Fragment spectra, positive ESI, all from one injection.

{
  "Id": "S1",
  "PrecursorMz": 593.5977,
  "peaks": [[109.105, 5], [282.286, 3], [309.326, 19, "C20H41N2+"], [310.309, 100, "C20H40NO+"], [311.311, 19], [327.334, 16], [328.341, 5], [333.268, 2], [352.265, 3]]
}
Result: Tentatively CCCCCCCCCCCCCCCCCC(=O)NCCNC(=O)CCCCCCCCCCCCCCCCC or a related isomer (C38H76N2O2, [M+H]+). A better scan would help confirm this. (p = 0.59). Retention 9.6 min.
Possible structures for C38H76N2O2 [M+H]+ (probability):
  CCCCCCCCCCCCCCCCCC(=O)NCCNC(=O)CCCCCCCCCCCCCCCCC: 0.59
  N-(2-aminoethyl)-N-octadecanoyloctadecanamide, CCCCCCCCCCCCCCCCCC(=O)N(CCN)C(=O)CCCCCCCCCCCCCCCCC: 0.04
  something else: 0.37

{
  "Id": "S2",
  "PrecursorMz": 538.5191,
  "peaks": [[121.102, 4], [139.111, 3], [156.138, 15, "C9H18NO+"], [170.154, 4, "C10H20NO+"], [247.241, 3], [264.265, 2], [266.284, 4], [280.263, 12, "C18H34NO+"], [281.265, 5], [281.300, 2], [282.279, 100, "C18H36NO+"], [283.282, 18], [284.291, 20], [298.272, 6, "C18H36NO2+"], [300.286, 18], [301.293, 5], [520.508, 4, "C34H66NO2+ (loss of H2O)"], [522.526, 3]]
}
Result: A weak lead: Cer 34:1;O2, C34H67NO3, [M+H]+. (p = 0.52). Retention 9.2 min.

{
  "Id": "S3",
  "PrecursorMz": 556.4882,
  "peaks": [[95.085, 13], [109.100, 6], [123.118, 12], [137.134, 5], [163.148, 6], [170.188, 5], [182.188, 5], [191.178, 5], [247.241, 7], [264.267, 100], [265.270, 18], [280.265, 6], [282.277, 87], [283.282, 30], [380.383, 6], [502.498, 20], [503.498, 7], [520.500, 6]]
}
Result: Small ions: 137.134 C10H17+, 123.118 C9H15+. Retention 9.4 min.

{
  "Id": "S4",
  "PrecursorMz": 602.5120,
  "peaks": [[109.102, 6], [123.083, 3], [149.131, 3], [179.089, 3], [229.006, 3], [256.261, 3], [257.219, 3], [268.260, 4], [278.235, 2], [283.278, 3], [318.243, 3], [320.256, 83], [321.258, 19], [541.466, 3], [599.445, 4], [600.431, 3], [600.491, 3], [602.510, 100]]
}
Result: Best ion formula, uncertain: C38H68NO4+. Retention 9.3 min.

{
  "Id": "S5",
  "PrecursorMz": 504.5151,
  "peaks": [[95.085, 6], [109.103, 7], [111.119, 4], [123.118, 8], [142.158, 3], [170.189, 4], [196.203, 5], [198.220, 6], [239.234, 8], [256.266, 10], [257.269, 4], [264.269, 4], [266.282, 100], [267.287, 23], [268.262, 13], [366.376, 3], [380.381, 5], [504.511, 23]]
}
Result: Best ion formula, uncertain: C34H66NO+. A better scan would help confirm this. Retention 9.4 min.

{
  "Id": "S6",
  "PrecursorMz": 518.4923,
  "peaks": [[95.086, 4], [111.116, 3], [147.115, 4], [182.189, 17], [196.170, 4], [198.222, 6, "C13H28N+"], [209.191, 3], [210.218, 7], [263.237, 5, "C18H31O+"], [264.267, 5, "C18H34N+"], [268.298, 56, "C18H38N+"], [269.307, 5], [280.263, 100, "C18H34NO+"], [281.266, 20], [282.276, 16], [420.421, 6, "C28H54NO+ (loss of C6H10O)"], [448.449, 6, "C30H58NO+ (loss of C4H6O)"], [518.491, 8, "C34H64NO2+ precursor"]]
}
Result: Best ion formula, uncertain: C34H64NO2+. (p = 0.65). Retention 9.4 min.

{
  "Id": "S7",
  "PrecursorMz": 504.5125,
  "peaks": [[95.086, 5, "C7H11+"], [97.103, 2], [109.101, 10, "C8H13+"], [110.103, 2], [170.190, 2], [182.190, 3], [184.205, 3], [210.225, 3], [239.234, 5], [249.252, 2], [256.265, 14, "C16H34NO+"], [257.264, 4], [264.266, 3], [266.283, 100, "C18H36N+"], [267.286, 19], [366.369, 2], [504.512, 18, "C34H66NO+ precursor"]]
}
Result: Tentatively N-[(9Z,12Z)-octadeca-9,12-dienyl]hexadecanamide, CCCCCC=CCC=CCCCCCCCCNC(=O)CCCCCCCCCCCCCCC or a related isomer (C34H65NO, [M+H]+). (p = 0.62). Retention 9.5 min.
Possible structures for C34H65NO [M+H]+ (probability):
  N-[(9Z,12Z)-octadeca-9,12-dienyl]hexadecanamide, CCCCCC=CCC=CCCCCCCCCNC(=O)CCCCCCCCCCCCCCC: 0.62
  something else: 0.38

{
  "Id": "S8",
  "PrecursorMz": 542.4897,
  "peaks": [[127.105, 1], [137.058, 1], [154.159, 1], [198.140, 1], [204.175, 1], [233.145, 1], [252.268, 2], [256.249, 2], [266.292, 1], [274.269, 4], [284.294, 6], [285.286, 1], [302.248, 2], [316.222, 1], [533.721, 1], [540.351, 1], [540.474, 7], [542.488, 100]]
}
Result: Best ion formula, uncertain: C34H65NNaO2+. This ion alone may not settle the call. Retention 9.5 min.

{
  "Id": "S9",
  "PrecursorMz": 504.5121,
  "peaks": [[95.084, 11], [109.102, 9, "C8H13+"], [123.118, 6, "C9H15+"], [128.143, 4], [137.136, 5], [156.174, 5, "C10H22N+"], [184.208, 6, "C12H26N+"], [196.203, 4], [198.220, 3], [256.262, 20, "C16H34NO+"], [257.261, 4], [266.233, 4], [266.283, 100, "C18H36N+"], [267.285, 18], [268.266, 6, "C17H34NO+"], [268.298, 8, "C18H38N+"], [422.427, 4], [504.510, 18, "C34H66NO+ precursor"]]
}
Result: Tentatively N-[(9Z,12Z)-octadeca-9,12-dienyl]hexadecanamide, CCCCCC=CCC=CCCCCCCCCNC(=O)CCCCCCCCCCCCCCC or a related isomer (C34H65NO, [M+H]+). (p = 0.52). Retention 9.4 min.
Possible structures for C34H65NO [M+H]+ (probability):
  N-[(9Z,12Z)-octadeca-9,12-dienyl]hexadecanamide, CCCCCC=CCC=CCCCCCCCCNC(=O)CCCCCCCCCCCCCCC: 0.36
  something else: 0.64

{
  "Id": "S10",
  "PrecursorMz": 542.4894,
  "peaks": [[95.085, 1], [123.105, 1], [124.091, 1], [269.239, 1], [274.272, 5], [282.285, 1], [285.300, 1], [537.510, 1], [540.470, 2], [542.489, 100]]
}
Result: Best ion formula, uncertain: C34H65NNaO2+. This ion alone may not settle the call. Retention 9.6 min.

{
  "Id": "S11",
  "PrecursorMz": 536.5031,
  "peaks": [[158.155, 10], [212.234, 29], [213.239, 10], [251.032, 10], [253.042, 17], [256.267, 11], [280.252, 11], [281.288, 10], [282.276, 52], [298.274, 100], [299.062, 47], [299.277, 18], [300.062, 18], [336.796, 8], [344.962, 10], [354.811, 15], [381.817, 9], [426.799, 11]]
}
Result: Best ion formula, uncertain: C34H66NO3+. Much of the strong signal is not assigned to this ion. Retention 9.6 min.

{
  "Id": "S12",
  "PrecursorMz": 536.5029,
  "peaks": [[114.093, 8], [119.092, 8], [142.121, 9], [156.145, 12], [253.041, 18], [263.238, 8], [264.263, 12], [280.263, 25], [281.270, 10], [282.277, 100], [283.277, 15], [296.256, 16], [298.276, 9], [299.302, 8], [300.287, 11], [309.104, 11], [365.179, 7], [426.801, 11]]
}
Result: Best ion formula, uncertain: C34H66NO3+. Retention 9.3 min.

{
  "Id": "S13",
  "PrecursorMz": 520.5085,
  "peaks": [[95.087, 6, "C7H11+"], [109.103, 8, "C8H13+"], [123.116, 4], [135.117, 4], [156.140, 33, "C9H18NO+"], [256.262, 4], [264.265, 4], [266.280, 15], [268.298, 78, "C18H38N+"], [269.301, 18], [280.262, 45, "C18H34NO+"], [281.265, 14], [282.278, 100, "C18H36NO+"], [283.283, 21], [284.260, 6, "C17H34NO2+"], [504.518, 26], [505.513, 6], [520.504, 12]]
}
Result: A weak lead: Cer 34:1;O2, C34H67NO3, [M+H-H2O]+. (p = 0.60). Retention 9.4 min.

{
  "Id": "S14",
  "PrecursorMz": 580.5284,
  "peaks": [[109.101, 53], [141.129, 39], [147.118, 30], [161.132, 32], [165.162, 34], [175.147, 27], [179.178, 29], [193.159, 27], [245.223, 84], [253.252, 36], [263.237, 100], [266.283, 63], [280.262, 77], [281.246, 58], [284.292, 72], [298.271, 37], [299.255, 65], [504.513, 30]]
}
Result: Small ions: 147.118 C11H15+, 109.101 C8H13+. Retention 9.3 min.

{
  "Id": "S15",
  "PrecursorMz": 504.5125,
  "peaks": [[95.087, 10], [97.102, 3], [109.103, 9, "C8H13+"], [123.117, 4], [151.149, 2], [156.173, 3], [170.191, 5, "C11H24N+"], [182.190, 3], [184.205, 4], [196.205, 3], [239.236, 5, "C16H31O+"], [256.264, 17, "C16H34NO+"], [257.266, 4], [266.283, 100, "C18H36N+"], [267.288, 15], [268.285, 3], [408.423, 3], [504.520, 14, "C34H66NO+ precursor"]]
}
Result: Tentatively N-[(9Z,12Z)-octadeca-9,12-dienyl]hexadecanamide, CCCCCC=CCC=CCCCCCCCCNC(=O)CCCCCCCCCCCCCCC or a related isomer (C34H65NO, [M+H]+). Likely class: Fatty Acyls. (p = 0.52). Retention 9.5 min.
Possible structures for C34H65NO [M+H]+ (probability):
  N-[(9Z,12Z)-octadeca-9,12-dienyl]hexadecanamide, CCCCCC=CCC=CCCCCCCCCNC(=O)CCCCCCCCCCCCCCC: 0.37
  something else: 0.63

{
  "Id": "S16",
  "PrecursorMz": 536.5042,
  "peaks": [[95.087, 26, "C7H11+"], [97.102, 19, "C7H13+"], [109.102, 26, "C8H13+"], [114.092, 22, "C6H12NO+"], [133.103, 21], [142.124, 24, "C8H16NO+"], [147.116, 21, "C11H15+"], [161.132, 18, "C12H17+"], [163.149, 23, "C12H19+"], [198.184, 20, "C12H24NO+"], [245.226, 59, "C18H29+"], [256.263, 19, "C16H34NO+"], [263.238, 68, "C18H31O+"], [280.265, 54, "C18H34NO+"], [282.277, 100], [283.283, 26], [298.270, 23], [336.809, 22]]
}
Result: Best ion formula, uncertain: C34H66NO3+. A better scan would help confirm this. (p = 0.80). Retention 9.3 min.

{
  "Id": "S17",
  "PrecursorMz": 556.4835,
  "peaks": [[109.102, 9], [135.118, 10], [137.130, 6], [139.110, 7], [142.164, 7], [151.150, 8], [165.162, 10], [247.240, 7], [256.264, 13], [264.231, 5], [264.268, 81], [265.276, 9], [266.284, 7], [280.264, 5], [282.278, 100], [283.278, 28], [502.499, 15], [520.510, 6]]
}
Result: Small ions: 135.118 C10H15+, 109.102 C8H13+. Retention 9.4 min.

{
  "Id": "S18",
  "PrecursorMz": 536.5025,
  "peaks": [[95.053, 9], [121.105, 9], [125.082, 9], [147.120, 11], [245.222, 10], [253.041, 18], [254.285, 19, "C17H36N+"], [256.265, 27, "C16H34NO+"], [264.271, 14, "C18H34N+"], [279.223, 8], [282.232, 17], [282.277, 100, "C18H36NO+"], [296.257, 23, "C18H34NO2+"], [297.255, 15], [336.796, 10], [365.172, 13], [492.514, 22, "C33H66NO+ (loss of CO2)"], [533.374, 9]]
}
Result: Best ion formula, uncertain: C34H66NO3+. (p = 0.57). Retention 9.4 min.

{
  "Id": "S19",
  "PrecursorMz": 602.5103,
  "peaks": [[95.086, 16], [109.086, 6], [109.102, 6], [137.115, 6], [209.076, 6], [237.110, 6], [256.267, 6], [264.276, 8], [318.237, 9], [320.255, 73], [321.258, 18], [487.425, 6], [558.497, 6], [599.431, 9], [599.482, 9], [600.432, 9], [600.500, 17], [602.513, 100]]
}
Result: Small ions: 109.102 C8H13+, 95.086 C7H11+. Retention 9.4 min.

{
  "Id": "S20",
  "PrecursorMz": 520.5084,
  "peaks": [[95.090, 4], [109.102, 9, "C8H13+"], [111.120, 4], [123.117, 4, "C9H15+"], [156.136, 5], [256.265, 6, "C16H34NO+"], [266.283, 45, "C18H36N+"], [267.286, 5], [268.299, 54, "C18H38N+"], [269.302, 17], [280.263, 20, "C18H34NO+"], [281.265, 5], [282.279, 100, "C18H36NO+"], [283.283, 24], [284.285, 4], [504.514, 26], [505.516, 9], [520.513, 10, "C34H66NO2+ precursor"]]
}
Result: A weak lead: Cer 34:1;O2, C34H67NO3, [M+H-H2O]+. (p = 0.60). Retention 9.4 min.

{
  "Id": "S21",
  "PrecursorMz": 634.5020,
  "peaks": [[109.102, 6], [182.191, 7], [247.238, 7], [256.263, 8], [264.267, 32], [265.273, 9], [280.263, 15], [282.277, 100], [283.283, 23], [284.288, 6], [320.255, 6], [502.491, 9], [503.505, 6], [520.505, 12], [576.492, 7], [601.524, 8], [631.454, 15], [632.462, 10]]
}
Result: Small ions: 109.102 C8H13+. Retention 9.3 min.

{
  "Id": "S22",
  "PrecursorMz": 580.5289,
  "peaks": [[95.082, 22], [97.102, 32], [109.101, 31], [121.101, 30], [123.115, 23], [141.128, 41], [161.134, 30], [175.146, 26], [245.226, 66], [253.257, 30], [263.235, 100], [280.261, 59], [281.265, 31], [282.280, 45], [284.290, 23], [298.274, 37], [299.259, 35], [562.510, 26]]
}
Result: Best ion formula, uncertain: C36H70NO4+. Retention 9.2 min.

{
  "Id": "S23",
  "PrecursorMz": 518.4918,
  "peaks": [[95.086, 4], [109.102, 3], [121.101, 2], [135.117, 2], [149.133, 3], [182.192, 12, "C12H24N+"], [191.183, 2], [196.204, 2], [198.221, 4, "C13H28N+"], [256.264, 2], [263.239, 5, "C18H31O+"], [264.268, 3], [280.209, 2], [280.262, 100, "C18H34NO+"], [281.267, 19], [282.278, 12, "C18H36NO+"], [420.413, 3], [518.493, 10, "C34H64NO2+ precursor"]]
}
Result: Best ion formula, uncertain: C34H64NO2+. (p = 0.65). Retention 9.3 min.

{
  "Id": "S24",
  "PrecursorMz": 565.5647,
  "peaks": [[95.089, 3], [265.254, 2], [266.286, 5, "C18H36N+"], [274.268, 2], [282.278, 100, "C18H36NO+"], [283.280, 24], [284.285, 3], [308.296, 4, "C20H38NO+"], [310.305, 6], [326.307, 7, "C20H40NO2+"], [327.314, 3], [380.386, 3], [394.403, 2], [450.475, 3], [504.511, 5, "C34H66NO+ (loss of C2H7NO)"], [520.505, 16], [521.508, 7], [522.511, 3]]
}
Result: Best ion formula, uncertain: C36H73N2O2+. A better scan would help confirm this. (p = 0.73). Retention 9.6 min.

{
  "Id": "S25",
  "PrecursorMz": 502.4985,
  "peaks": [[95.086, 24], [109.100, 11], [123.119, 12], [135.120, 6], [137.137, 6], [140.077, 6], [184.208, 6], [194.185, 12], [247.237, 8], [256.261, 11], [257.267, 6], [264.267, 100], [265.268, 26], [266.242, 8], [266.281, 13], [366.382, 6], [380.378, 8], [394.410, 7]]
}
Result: Small ions: 95.086 C7H11+. Candidate ion formulas, none certain: C34H64NO+ (30% of fragment height). Retention 9.2 min.

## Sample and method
Organism or sample type: Bacillus subtilis
MS platform: maXis
This injection: strain: EA-CB0015; material: fengycin; run type: standard
Data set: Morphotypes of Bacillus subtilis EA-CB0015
